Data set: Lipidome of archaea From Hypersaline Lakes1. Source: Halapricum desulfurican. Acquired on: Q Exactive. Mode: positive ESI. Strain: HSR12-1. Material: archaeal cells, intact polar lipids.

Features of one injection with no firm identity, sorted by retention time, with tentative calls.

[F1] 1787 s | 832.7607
{71.086, 100} [C5H11+]
{75.045, 10} [C3H7O2+]
{85.102, 84} [C6H13+]
{93.055, 31} [C3H9O3+]
{99.117, 26} [C7H15+]
{113.133, 20} [C8H17+]
{127.148, 16} [C9H19+]
{141.164, 12} [C10H21+]
{373.368, 63}
{653.681, 62}
Assignment: Tentatively CC(C)CCCC(C)CCCC(C)CCCC(C)CCOCC(COC1OC(CO)C(O)C(O)C1O)OCCC(C)CCCC(C)CCCC(C)CCCC(C)C or a related isomer (C49H98O8, [M+NH4]+).
Candidates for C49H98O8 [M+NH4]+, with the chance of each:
  CC(C)CCCC(C)CCCC(C)CCCC(C)CCOCC(COC1OC(CO)C(O)C(O)C1O)OCCC(C)CCCC(C)CCCC(C)CCCC(C)C 35%
  CC(C)CCCC(C)CCCC(C)CCCC(C)CCOCC(COC1OC(C(O)CO)C(O)C1O)OCCC(C)CCCC(C)CCCC(C)CCCC(C)C 19%
  CC(C)CCCC(C)CCCC(C)CCCC(C)CCOCC(COCCC(C)CCCC(C)CCCC(C)CCCC(C)C)OC1OC(CO)C(O)C(O)C1O 9%
  something else 37%

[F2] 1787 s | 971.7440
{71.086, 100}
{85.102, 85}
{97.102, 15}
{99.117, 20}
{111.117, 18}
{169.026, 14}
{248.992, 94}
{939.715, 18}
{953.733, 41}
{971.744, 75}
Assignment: Small ions: 111.117 C8H15+, 99.117 C7H15+, 97.102 C7H13+, 85.102 C6H13+, 71.086 C5H11+.

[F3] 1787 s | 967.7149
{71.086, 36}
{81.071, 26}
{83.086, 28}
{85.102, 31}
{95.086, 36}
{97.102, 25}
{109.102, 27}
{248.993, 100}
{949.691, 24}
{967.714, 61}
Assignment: Small ions: 109.102 C8H13+, 97.102 C7H13+, 95.086 C7H11+, 85.102 C6H13+, 83.086 C6H11+, 81.071 C6H9+.

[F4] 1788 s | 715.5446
{81.071, 100} [C6H9+]
{83.086, 34} [C6H11+]
{95.086, 39} [C7H11+]
{107.086, 18} [C8H11+]
{109.102, 32} [C8H13+]
{121.102, 19} [C9H13+]
{123.117, 19} [C9H15+]
{187.076, 22} [C12H11O2+]
{225.091, 54}
{251.107, 29} [C17H15O2+]
Assignment: Ion formula probably C51H71O2+.

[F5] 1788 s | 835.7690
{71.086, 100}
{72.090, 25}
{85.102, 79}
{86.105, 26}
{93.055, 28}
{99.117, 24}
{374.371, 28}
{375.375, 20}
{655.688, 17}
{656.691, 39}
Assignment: Small ions: 99.117 C7H15+, 93.055 C3H9O3+, 85.102 C6H13+.

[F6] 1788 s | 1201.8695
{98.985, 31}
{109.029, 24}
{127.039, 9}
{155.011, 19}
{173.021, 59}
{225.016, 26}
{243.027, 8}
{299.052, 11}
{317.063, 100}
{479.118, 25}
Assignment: Small ions: 127.039 C6H7O3+, 109.029 C6H5O2+.

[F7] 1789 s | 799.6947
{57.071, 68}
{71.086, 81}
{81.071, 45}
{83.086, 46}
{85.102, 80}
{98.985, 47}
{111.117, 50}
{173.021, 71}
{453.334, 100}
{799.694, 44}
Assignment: Small ions: 111.117 C8H15+, 85.102 C6H13+, 83.086 C6H11+, 81.071 C6H9+.

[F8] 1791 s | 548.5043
{57.071, 6} [C4H9+]
{71.086, 5} [C5H11+]
{85.102, 4}
{107.050, 85} [C7H7O+]
{149.060, 100} [C9H9O2+]
{163.112, 12} [C11H15O+]
{167.070, 45} [C9H11O3+]
{205.122, 7} [C13H17O2+]
{419.352, 58}
{475.415, 27}
Assignment: [M+NH4]+ of C35H62O3; probably Irganox 1076, CCCCCCCCCCCCCCCCCCOC(=O)CCc1cc(C(C)(C)C)c(O)c(C(C)(C)C)c1 or a near isomer. Likely class: Fatty Acyls.
Candidates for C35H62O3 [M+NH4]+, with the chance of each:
  Irganox 1076, CCCCCCCCCCCCCCCCCCOC(=O)CCc1cc(C(C)(C)C)c(O)c(C(C)(C)C)c1 73%
  octadecyl 3-(2,3-ditert-butyl-4-hydroxyphenyl)propanoate, CCCCCCCCCCCCCCCCCCOC(=O)CCc1ccc(O)c(C(C)(C)C)c1C(C)(C)C 5%
  something else 22%

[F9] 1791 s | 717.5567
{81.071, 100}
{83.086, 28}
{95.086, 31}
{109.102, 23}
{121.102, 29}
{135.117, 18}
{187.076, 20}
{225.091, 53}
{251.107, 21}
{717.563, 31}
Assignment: Small ions: 135.117 C10H15+, 121.102 C9H13+, 109.102 C8H13+, 95.086 C7H11+, 83.086 C6H11+, 81.071 C6H9+.

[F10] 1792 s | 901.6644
{71.086, 98} [C5H11+]
{85.102, 90} [C6H13+]
{97.102, 14} [C7H13+]
{99.117, 22} [C7H15+]
{111.117, 18} [C8H15+]
{169.027, 16} [C4H10O5P+]
{248.993, 100}
{869.640, 17}
{883.660, 31} [C47H97O10P2+ (H2O lost)]
{901.669, 67} [precursor]
Assignment: Ion formula probably C47H99O11P2+.

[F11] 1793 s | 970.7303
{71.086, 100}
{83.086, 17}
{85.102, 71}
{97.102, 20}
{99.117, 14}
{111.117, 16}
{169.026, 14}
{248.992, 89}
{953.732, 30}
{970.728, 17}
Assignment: Small ions: 111.117 C8H15+, 99.117 C7H15+, 97.102 C7H13+, 85.102 C6H13+, 83.086 C6H11+.

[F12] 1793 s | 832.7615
{71.086, 100} [C5H11+]
{75.045, 10} [C3H7O2+]
{85.102, 80} [C6H13+]
{93.055, 29} [C3H9O3+]
{99.117, 27} [C7H15+]
{113.133, 19} [C8H17+]
{127.148, 16} [C9H19+]
{141.164, 13} [C10H21+]
{373.368, 60}
{653.681, 58}
Assignment: Tentatively CC(C)CCCC(C)CCCC(C)CCCC(C)CCOCC(COC1OC(CO)C(O)C(O)C1O)OCCC(C)CCCC(C)CCCC(C)CCCC(C)C or a related isomer (C49H98O8, [M+NH4]+).
Candidates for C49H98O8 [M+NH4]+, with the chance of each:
  CC(C)CCCC(C)CCCC(C)CCCC(C)CCOCC(COC1OC(CO)C(O)C(O)C1O)OCCC(C)CCCC(C)CCCC(C)CCCC(C)C 35%
  CC(C)CCCC(C)CCCC(C)CCCC(C)CCOCC(COC1OC(C(O)CO)C(O)C1O)OCCC(C)CCCC(C)CCCC(C)CCCC(C)C 19%
  CC(C)CCCC(C)CCCC(C)CCCC(C)CCOCC(COCCC(C)CCCC(C)CCCC(C)CCCC(C)C)OC1OC(CO)C(O)C(O)C1O 9%
  something else 37%

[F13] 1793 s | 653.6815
{57.071, 85} [C4H9+]
{71.086, 100} [C5H11+]
{85.102, 74} [C6H13+]
{93.055, 25} [C3H9O3+]
{99.117, 21} [C7H15+]
{113.133, 13} [C8H17+]
{127.148, 11} [C9H19+]
{141.164, 10} [C10H21+]
{155.179, 8} [C11H23+]
{373.368, 15}
Assignment: Tentatively Archaeol, CC(C)CCCC(C)CCCC(C)CCCC(C)CCOCC(CO)OCCC(C)CCCC(C)CCCC(C)CCCC(C)C or a related isomer (C43H88O3, [M+H]+). Likely class: Prenol lipids.
Candidates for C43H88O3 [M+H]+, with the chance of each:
  Archaeol, CC(C)CCCC(C)CCCC(C)CCCC(C)CCOCC(CO)OCCC(C)CCCC(C)CCCC(C)CCCC(C)C 33%
  1,3-bis(3,7,11,15-tetramethylhexadecoxy)propan-2-ol, CC(C)CCCC(C)CCCC(C)CCCC(C)CCOCC(O)COCCC(C)CCCC(C)CCCC(C)CCCC(C)C 7%
  something else 60%

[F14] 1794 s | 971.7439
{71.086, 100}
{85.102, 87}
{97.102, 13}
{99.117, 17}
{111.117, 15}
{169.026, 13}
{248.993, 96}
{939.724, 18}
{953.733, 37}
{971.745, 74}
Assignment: Small ions: 169.026 C6H5N2O4+, 111.117 C8H15+, 99.117 C7H15+, 97.102 C7H13+, 85.102 C6H13+.

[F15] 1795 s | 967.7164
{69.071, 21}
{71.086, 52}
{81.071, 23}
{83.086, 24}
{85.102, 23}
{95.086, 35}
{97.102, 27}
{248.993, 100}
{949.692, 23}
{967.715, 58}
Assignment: Small ions: 97.102 C7H13+, 95.086 C7H11+, 85.102 C6H13+, 83.086 C6H11+, 81.071 C6H9+, 71.086 C5H11+, 69.071 C5H9+.

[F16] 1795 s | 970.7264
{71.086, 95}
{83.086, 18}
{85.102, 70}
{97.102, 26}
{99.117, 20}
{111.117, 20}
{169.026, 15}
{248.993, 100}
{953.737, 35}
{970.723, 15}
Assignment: Small ions: 99.117 C7H15+, 97.102 C7H13+, 85.102 C6H13+, 83.086 C6H11+, 71.086 C5H11+.

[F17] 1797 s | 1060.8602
{81.071, 28} [C6H9+]
{83.086, 52} [C6H11+]
{85.102, 96} [C6H13+]
{93.055, 45} [C3H9O3+]
{95.086, 42} [C7H11+]
{97.102, 69} [C7H13+]
{109.102, 31} [C8H13+]
{111.117, 100} [C8H15+]
{125.133, 53} [C9H17+]
{373.368, 56}
Assignment: Ion formula probably C60H118NO13+.

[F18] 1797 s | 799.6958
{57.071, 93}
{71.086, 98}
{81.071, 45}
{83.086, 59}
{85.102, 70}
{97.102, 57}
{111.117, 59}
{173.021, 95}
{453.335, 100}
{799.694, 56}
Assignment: Small ions: 111.117 C8H15+, 97.102 C7H13+, 85.102 C6H13+, 83.086 C6H11+, 81.071 C6H9+, 71.086 C5H11+.

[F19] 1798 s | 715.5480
{81.071, 100} [C6H9+]
{95.086, 48} [C7H11+]
{109.101, 28} [C8H13+]
{121.102, 30} [C9H13+]
{135.117, 25} [C10H15+]
{149.133, 24} [C11H17+]
{187.075, 40} [C12H11O2+]
{225.091, 69} [C15H13O2+]
{227.106, 24}
{251.107, 35} [C17H15O2+]
Assignment: Ion formula probably C51H71O2+.

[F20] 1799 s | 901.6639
{71.086, 100} [C5H11+]
{83.086, 14} [C6H11+]
{85.102, 78} [C6H13+]
{99.117, 22} [C7H15+]
{111.117, 16} [C8H15+]
{113.133, 13} [C8H17+]
{248.992, 81}
{869.641, 12} [C46H95O10P2+ (CH4O lost)]
{883.657, 32} [C47H97O10P2+ (H2O lost)]
{901.669, 65} [precursor]
Assignment: Tentatively PGP-Me, COP(=O)(O)OCC(O)COP(=O)(O)OCC(COCCC(C)CCCC(C)CCCC(C)CCCC(C)C)OCCC(C)CCCC(C)CCCC(C)CCCC(C)C or a related isomer (C47H98O11P2, [M+H]+).
Candidates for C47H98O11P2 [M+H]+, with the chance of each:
  PGP-Me, COP(=O)(O)OCC(O)COP(=O)(O)OCC(COCCC(C)CCCC(C)CCCC(C)CCCC(C)C)OCCC(C)CCCC(C)CCCC(C)CCCC(C)C 54%
  something else 46%

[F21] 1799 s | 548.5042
{57.071, 6} [C4H9+]
{71.086, 5} [C5H11+]
{85.102, 3}
{107.050, 78} [C7H7O+]
{149.060, 100} [C9H9O2+]
{163.112, 10} [C11H15O+]
{167.070, 40} [C9H11O3+]
{205.122, 6} [C13H17O2+]
{419.352, 56}
{475.415, 26}
Assignment: [M+NH4]+ of C35H62O3; probably Irganox 1076, CCCCCCCCCCCCCCCCCCOC(=O)CCc1cc(C(C)(C)C)c(O)c(C(C)(C)C)c1 or a near isomer.
Candidates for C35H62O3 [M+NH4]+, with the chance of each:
  Irganox 1076, CCCCCCCCCCCCCCCCCCOC(=O)CCc1cc(C(C)(C)C)c(O)c(C(C)(C)C)c1 73%
  octadecyl 3-(2,3-ditert-butyl-4-hydroxyphenyl)propanoate, CCCCCCCCCCCCCCCCCCOC(=O)CCc1ccc(O)c(C(C)(C)C)c1C(C)(C)C 5%
  something else 22%

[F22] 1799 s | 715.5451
{81.071, 100} [C6H9+]
{95.086, 48} [C7H11+]
{107.086, 26} [C8H11+]
{109.101, 38} [C8H13+]
{121.101, 33} [C9H13+]
{187.075, 32} [C12H11O2+]
{225.091, 92}
{227.107, 34}
{251.107, 28} [C17H15O2+]
{715.544, 24} [precursor]
Assignment: Ion formula probably C51H71O2+.

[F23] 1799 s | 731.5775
{81.070, 27} [C6H9+]
{95.086, 28} [C7H11+]
{109.101, 31} [C8H13+]
{121.102, 20} [C9H13+]
{123.117, 15} [C9H15+]
{149.133, 22} [C11H17+]
{201.091, 100} [C13H13O2+]
{227.107, 12}
{338.281, 13}
{731.573, 43} [precursor]
Assignment: Ion formula probably C52H75O2+. Likely class: Prenol lipids.

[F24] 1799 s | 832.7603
{71.086, 100} [C5H11+]
{85.102, 84} [C6H13+]
{93.055, 35} [C3H9O3+]
{99.117, 26} [C7H15+]
{113.133, 20} [C8H17+]
{127.148, 15} [C9H19+]
{141.164, 15} [C10H21+]
{155.179, 12} [C11H23+]
{373.368, 73}
{653.681, 75}
Assignment: Tentatively CC(C)CCCC(C)CCCC(C)CCCC(C)CCOCC(COC1OC(CO)C(O)C(O)C1O)OCCC(C)CCCC(C)CCCC(C)CCCC(C)C or a related isomer (C49H98O8, [M+NH4]+).
Candidates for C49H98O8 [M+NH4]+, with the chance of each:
  CC(C)CCCC(C)CCCC(C)CCCC(C)CCOCC(COC1OC(CO)C(O)C(O)C1O)OCCC(C)CCCC(C)CCCC(C)CCCC(C)C 35%
  CC(C)CCCC(C)CCCC(C)CCCC(C)CCOCC(COC1OC(C(O)CO)C(O)C1O)OCCC(C)CCCC(C)CCCC(C)CCCC(C)C 19%
  CC(C)CCCC(C)CCCC(C)CCCC(C)CCOCC(COCCC(C)CCCC(C)CCCC(C)CCCC(C)C)OC1OC(CO)C(O)C(O)C1O 9%
  something else 37%

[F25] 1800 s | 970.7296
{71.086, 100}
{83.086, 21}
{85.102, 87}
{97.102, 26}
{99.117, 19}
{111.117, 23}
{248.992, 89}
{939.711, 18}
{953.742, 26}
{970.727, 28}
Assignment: Small ions: 111.117 C8H15+, 99.117 C7H15+, 97.102 C7H13+, 85.102 C6H13+, 83.086 C6H11+, 71.086 C5H11+.

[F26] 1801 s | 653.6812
{57.034, 8} [C3H5O+]
{57.071, 86} [C4H9+]
{71.086, 100} [C5H11+]
{75.045, 8} [C3H7O2+]
{85.102, 75} [C6H13+]
{93.055, 22} [C3H9O3+]
{99.117, 21} [C7H15+]
{113.133, 16} [C8H17+]
{127.148, 12} [C9H19+]
{373.368, 15}
Assignment: Tentatively Archaeol, CC(C)CCCC(C)CCCC(C)CCCC(C)CCOCC(CO)OCCC(C)CCCC(C)CCCC(C)CCCC(C)C or a related isomer (C43H88O3, [M+H]+).
Candidates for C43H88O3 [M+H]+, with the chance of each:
  Archaeol, CC(C)CCCC(C)CCCC(C)CCCC(C)CCOCC(CO)OCCC(C)CCCC(C)CCCC(C)CCCC(C)C 33%
  1,3-bis(3,7,11,15-tetramethylhexadecoxy)propan-2-ol, CC(C)CCCC(C)CCCC(C)CCCC(C)CCOCC(O)COCCC(C)CCCC(C)CCCC(C)CCCC(C)C 7%
  something else 60%

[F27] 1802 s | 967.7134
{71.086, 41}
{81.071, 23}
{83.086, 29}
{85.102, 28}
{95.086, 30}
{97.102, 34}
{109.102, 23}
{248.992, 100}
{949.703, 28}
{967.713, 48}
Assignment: Small ions: 109.102 C8H13+, 97.102 C7H13+, 95.086 C7H11+, 85.102 C6H13+, 83.086 C6H11+, 81.071 C6H9+.

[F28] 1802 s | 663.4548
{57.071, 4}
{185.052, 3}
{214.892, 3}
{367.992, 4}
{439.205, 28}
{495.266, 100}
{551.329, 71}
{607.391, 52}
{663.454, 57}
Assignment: [M+H]+ of C42H63O4P, probably Tris(2,4-di-tert-butylphenyl)phosphate, CC(C)(C)c1ccc(OP(=O)(Oc2ccc(C(C)(C)C)cc2C(C)(C)C)Oc2ccc(C(C)(C)C)cc2C(C)(C)C)c(C(C)(C)C)c1.

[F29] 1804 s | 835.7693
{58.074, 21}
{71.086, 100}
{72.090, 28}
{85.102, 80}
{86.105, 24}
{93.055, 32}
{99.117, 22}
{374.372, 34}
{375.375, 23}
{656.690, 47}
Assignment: Small ions: 99.117 C7H15+, 93.055 C3H9O3+, 85.102 C6H13+, 71.086 C5H11+.

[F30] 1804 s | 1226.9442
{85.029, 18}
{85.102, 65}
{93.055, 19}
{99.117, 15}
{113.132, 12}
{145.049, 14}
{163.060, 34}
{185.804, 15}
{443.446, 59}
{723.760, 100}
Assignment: Small ions: 99.117 C7H15+, 93.055 C3H9O3+, 85.102 C6H13+, 85.029 C4H5O2+.

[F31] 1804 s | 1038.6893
{97.029, 12} [C5H5O2+]
{112.051, 100} [C4H6N3O+]
{155.010, 5}
{197.019, 3}
{208.072, 6} [C9H10N3O3+]
{302.791, 3}
{306.049, 3}
{314.936, 2}
{433.953, 2}
{1038.683, 26} [precursor]
Assignment: Tentatively CDP-2,3-bis-O-(phytanyl)-glycerol, CC(C)CCCC(C)CCCC(C)CCCC(C)CCOCC(COP(=O)(O)OP(=O)(O)OCC1OC(n2ccc(N)nc2=O)C(O)C1O)OCCC(C)CCCC(C)CCCC(C)CCCC(C)C or a related isomer (C52H101N3O13P2, [M+H]+).
Candidates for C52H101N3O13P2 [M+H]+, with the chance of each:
  CDP-2,3-bis-O-(phytanyl)-glycerol, CC(C)CCCC(C)CCCC(C)CCCC(C)CCOCC(COP(=O)(O)OP(=O)(O)OCC1OC(n2ccc(N)nc2=O)C(O)C1O)OCCC(C)CCCC(C)CCCC(C)CCCC(C)C 35%
  something else 65%

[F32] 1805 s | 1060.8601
{83.086, 49} [C6H11+]
{85.102, 100} [C6H13+]
{93.055, 46} [C3H9O3+]
{95.086, 42} [C7H11+]
{97.102, 63} [C7H13+]
{99.117, 30} [C7H15+]
{109.102, 35} [C8H13+]
{111.117, 85} [C8H15+]
{125.133, 45} [C9H17+]
{373.367, 58}
Assignment: Ion formula probably C60H118NO13+.

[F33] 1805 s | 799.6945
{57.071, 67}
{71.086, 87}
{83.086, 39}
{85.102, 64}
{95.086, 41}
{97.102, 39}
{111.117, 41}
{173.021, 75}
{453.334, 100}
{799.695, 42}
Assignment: Small ions: 111.117 C8H15+, 97.102 C7H13+, 95.086 C7H11+, 85.102 C6H13+, 83.086 C6H11+, 71.086 C5H11+.

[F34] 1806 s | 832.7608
{71.086, 100} [C5H11+]
{85.102, 79} [C6H13+]
{93.055, 28} [C3H9O3+]
{99.117, 24} [C7H15+]
{113.133, 16} [C8H17+]
{127.148, 13} [C9H19+]
{141.164, 13} [C10H21+]
{155.180, 10} [C11H23+]
{373.368, 59}
{653.681, 68}
Assignment: Tentatively CC(C)CCCC(C)CCCC(C)CCCC(C)CCOCC(COC1OC(CO)C(O)C(O)C1O)OCCC(C)CCCC(C)CCCC(C)CCCC(C)C or a related isomer (C49H98O8, [M+NH4]+).
Candidates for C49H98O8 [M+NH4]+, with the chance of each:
  CC(C)CCCC(C)CCCC(C)CCCC(C)CCOCC(COC1OC(CO)C(O)C(O)C1O)OCCC(C)CCCC(C)CCCC(C)CCCC(C)C 35%
  CC(C)CCCC(C)CCCC(C)CCCC(C)CCOCC(COC1OC(C(O)CO)C(O)C1O)OCCC(C)CCCC(C)CCCC(C)CCCC(C)C 19%
  CC(C)CCCC(C)CCCC(C)CCCC(C)CCOCC(COCCC(C)CCCC(C)CCCC(C)CCCC(C)C)OC1OC(CO)C(O)C(O)C1O 9%
  something else 37%
